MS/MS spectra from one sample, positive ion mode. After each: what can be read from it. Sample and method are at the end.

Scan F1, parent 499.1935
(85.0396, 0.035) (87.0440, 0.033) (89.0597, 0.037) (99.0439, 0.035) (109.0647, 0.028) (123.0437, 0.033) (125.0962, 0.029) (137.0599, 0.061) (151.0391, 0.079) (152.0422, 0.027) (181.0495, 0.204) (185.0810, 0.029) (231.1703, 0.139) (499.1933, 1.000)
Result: Tentative composition C25H32NaO9+. Another ion of the same compound would help confirm this. It comes off at 2.3 min.
Annotated peaks: m/z 499.1933 C25H32NaO9+ precursor; m/z 185.0810 C9H13O4+; m/z 181.0495 C9H9O4+; m/z 151.0391 C8H7O3+; m/z 137.0599 C8H9O2+; m/z 123.0437 C7H7O2+; m/z 109.0647 C7H9O+; m/z 99.0439 C5H7O2+; m/z 89.0597 C4H9O2+; m/z 87.0440 C4H7O2+

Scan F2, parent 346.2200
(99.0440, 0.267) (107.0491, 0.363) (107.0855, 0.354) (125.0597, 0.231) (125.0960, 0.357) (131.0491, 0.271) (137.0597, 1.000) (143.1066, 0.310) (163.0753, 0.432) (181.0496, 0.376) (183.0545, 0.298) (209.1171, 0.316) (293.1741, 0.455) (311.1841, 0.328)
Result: Likely formula C17H28O6 ([M+NH4]+, ion C17H32NO6+). It comes off at 2.3 min.
Annotated peaks: m/z 311.1841 C17H27O5+ loss of H2O + NH3; m/z 293.1741 C17H25O4+ loss of 2 H2O + NH3; m/z 181.0496 C9H9O4+ loss of C8H23NO2; m/z 163.0753 C10H11O2+ loss of C7H21NO4; m/z 143.1066 C8H15O2+; m/z 137.0597 C8H9O2+; m/z 131.0491 C9H7O+; m/z 125.0597 C7H9O2+; m/z 107.0855 C8H11+; m/z 107.0491 C7H7O+; m/z 99.0440 C5H7O2+

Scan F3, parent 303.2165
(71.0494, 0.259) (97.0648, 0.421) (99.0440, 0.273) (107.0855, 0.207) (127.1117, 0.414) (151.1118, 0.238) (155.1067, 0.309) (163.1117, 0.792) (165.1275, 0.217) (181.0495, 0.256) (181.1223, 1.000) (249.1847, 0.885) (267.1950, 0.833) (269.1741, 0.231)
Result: Likely formula C16H30O5 ([M+H]+, ion C16H31O5+). It comes off at 2.4 min.
Annotated peaks: m/z 269.1741 C15H25O4+ loss of CH6O; m/z 267.1950 C16H27O3+ loss of 2 H2O; m/z 249.1847 C16H25O2+ loss of 3 H2O; m/z 165.1275 C11H17O+ loss of C5H14O4; m/z 163.1117 C11H15O+ loss of C5H16O4; m/z 155.1067 C9H15O2+ loss of C7H16O3; m/z 151.1118 C10H15O+ loss of C6H16O4; m/z 127.1117 C8H15O+ loss of C8H16O4; m/z 107.0855 C8H11+ loss of C8H20O5; m/z 99.0440 C5H7O2+; m/z 97.0648 C6H9O+; m/z 71.0494 C4H7O+

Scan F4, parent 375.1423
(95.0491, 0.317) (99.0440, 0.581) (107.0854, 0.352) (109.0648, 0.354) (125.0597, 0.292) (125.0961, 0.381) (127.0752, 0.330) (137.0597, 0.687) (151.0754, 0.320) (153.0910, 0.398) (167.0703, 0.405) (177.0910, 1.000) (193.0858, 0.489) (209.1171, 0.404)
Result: Small ions: 125.0597 C7H9O2+, 109.0648 C7H9O+, 107.0854 C8H11+, 99.0440 C5H7O2+. Tentative formulas, best first: C20H23O7+ (100% of fragment height). It comes off at 2.3 min.

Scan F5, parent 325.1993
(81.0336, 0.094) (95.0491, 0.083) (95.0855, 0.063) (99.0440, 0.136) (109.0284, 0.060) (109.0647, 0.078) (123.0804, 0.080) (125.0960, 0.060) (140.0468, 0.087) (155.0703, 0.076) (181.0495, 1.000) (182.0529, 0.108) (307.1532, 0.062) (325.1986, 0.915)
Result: Tentative formulas, best first: C18H29O5+ (86% of fragment height). Assuming C18H29O5+: fragments: 181.0495 C9H9O4+, 155.0703 C8H11O3+, 109.0647 C7H9O+, 109.0284 C6H5O2+, 99.0440 C5H7O2+, 95.0855 C7H11+, 95.0491 C6H7O+, 81.0336 C5H5O+. It comes off at 2.3 min.

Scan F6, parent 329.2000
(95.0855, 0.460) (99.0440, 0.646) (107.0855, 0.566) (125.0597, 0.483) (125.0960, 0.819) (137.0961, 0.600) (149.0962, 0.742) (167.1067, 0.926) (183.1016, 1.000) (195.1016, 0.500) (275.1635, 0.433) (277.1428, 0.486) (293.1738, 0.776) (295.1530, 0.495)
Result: Small ions: 149.0962 C10H13O+, 137.0961 C9H13O+, 125.0597 C7H9O2+, 107.0855 C8H11+, 99.0440 C5H7O2+, 95.0855 C7H11+. It comes off at 2.3 min.

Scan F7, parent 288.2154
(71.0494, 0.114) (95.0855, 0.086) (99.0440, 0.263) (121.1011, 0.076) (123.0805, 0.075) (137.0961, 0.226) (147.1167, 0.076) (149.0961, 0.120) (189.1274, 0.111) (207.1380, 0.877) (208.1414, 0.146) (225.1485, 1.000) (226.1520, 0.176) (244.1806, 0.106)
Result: Likely formula C15H26O4 ([M+NH4]+, ion C15H30NO4+). It comes off at 2.3 min.
Annotated peaks: m/z 225.1485 C13H21O3+ loss of C2H9NO; m/z 207.1380 C13H19O2+ loss of C2H11NO2; m/z 189.1274 C13H17O+ loss of C2H13NO3; m/z 149.0961 C10H13O+ loss of C5H17NO3; m/z 147.1167 C11H15+ loss of C4H15NO4; m/z 137.0961 C9H13O+ loss of C6H17NO3; m/z 99.0440 C5H7O2+ loss of C10H23NO2; m/z 95.0855 C7H11+ loss of C8H19NO4; m/z 71.0494 C4H7O+

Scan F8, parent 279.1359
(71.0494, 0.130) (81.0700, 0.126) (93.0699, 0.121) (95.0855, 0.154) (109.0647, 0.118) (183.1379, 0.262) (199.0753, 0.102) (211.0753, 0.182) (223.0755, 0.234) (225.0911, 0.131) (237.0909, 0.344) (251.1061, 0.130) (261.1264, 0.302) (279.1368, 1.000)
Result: Likely formula C19H18O2 ([M+H]+, ion C19H19O2+). It comes off at 2.3 min.
Chance of each structure for C19H18O2 [M+H]+: 20% Oc1ccc2cc1-c1cc(ccc1O)CCC=CC=CC2; 8% Oc1ccc2cc1Oc1ccc(cc1)CCC=CC=CC2; 72% not listed
Annotated peaks: m/z 279.1368 C19H19O2+ precursor; m/z 261.1264 C19H17O+ loss of H2O; m/z 251.1061 C17H15O2+ loss of C2H4; m/z 237.0909 C16H13O2+ loss of C3H6; m/z 225.0911 C15H13O2+ loss of C4H6; m/z 223.0755 C15H11O2+ loss of C4H8; m/z 211.0753 C14H11O2+ loss of C5H8; m/z 199.0753 C13H11O2+ loss of C6H8; m/z 109.0647 C7H9O+ loss of C12H10O; m/z 95.0855 C7H11+ loss of C12H8O2; m/z 93.0699 C7H9+ loss of C12H10O2; m/z 81.0700 C6H9+ loss of C13H10O2; m/z 71.0494 C4H7O+

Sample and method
Organism: Homo sapiens
Acquired on: Q Exactive
Run details: method: C18 reverse phase, positive ESI, Q Exactive; material: oral cavity swab; extract: ethanol-water (9:1); time: day 3
MassIVE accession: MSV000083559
